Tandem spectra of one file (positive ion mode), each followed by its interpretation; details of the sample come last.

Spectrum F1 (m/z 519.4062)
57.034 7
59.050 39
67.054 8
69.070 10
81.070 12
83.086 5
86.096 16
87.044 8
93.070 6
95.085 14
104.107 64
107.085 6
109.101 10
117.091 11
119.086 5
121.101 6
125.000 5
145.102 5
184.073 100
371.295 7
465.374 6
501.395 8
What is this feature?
Fragments with one fitting formula: 145.102 C11H13+, 121.101 C9H13+, 119.086 C9H11+, 109.101 C8H13+, 107.085 C8H11+, 104.107 C5H14NO+, 95.085 C7H11+, 93.070 C7H9+, 87.044 C4H7O2+, 86.096 C5H12N+, 83.086 C6H11+, 81.070 C6H9+, 69.070 C5H9+, 67.054 C5H7+, 59.050 C3H7O+, 57.034 C3H5O+. Commonly read as 104.107 (choline), though other structures fit. No formula scored well. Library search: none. It comes off at 5.5 min.

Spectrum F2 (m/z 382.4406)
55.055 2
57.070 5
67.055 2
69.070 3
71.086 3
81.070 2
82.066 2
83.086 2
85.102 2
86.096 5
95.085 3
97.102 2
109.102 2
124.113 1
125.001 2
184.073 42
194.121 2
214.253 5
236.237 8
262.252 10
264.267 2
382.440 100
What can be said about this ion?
Fragments with one fitting formula: 95.085 C7H11+, 86.096 C5H12N+, 81.070 C6H9+, 71.086 C5H11+, 69.070 C5H9+, 57.070 C4H9+. No formula scored well. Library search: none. It comes off at 5.5 min.

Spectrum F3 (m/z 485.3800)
57.070 58 C4H9+
69.070 53 C5H9+
71.086 100 C5H11+
73.029 95 C3H5O2+
81.070 58 C6H9+
83.086 51 C6H11+
85.101 47 C6H13+
89.060 76
95.085 71 C7H11+
97.101 47 C7H13+
109.101 47 C8H13+
121.065 77 C8H9O+
133.086 58
135.117 49 C10H15+
153.127 68 C10H17O+
165.091 48 C10H13O2+
171.140 32
291.231 33
315.179 98 C16H27O6+ (C12H26 lost)
403.357 68 C27H47O2+ (CH6O4 lost)
404.359 46
431.352 37 C28H47O3+ (3 H2O lost)
Which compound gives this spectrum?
Tentative composition C28H53O6+. Another ion of the same compound would help confirm this. It comes off at 5.5 min.

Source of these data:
Sample origin: Homo sapiens
Instrument: Q Exactive
Preparation in this study: C18 reversed-phase UHPLC on a Thermo Q Exactive, positive polarity LC-MS/MS acquisition.
This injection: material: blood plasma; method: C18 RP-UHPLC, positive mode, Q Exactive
Project: ONR HumanStudy
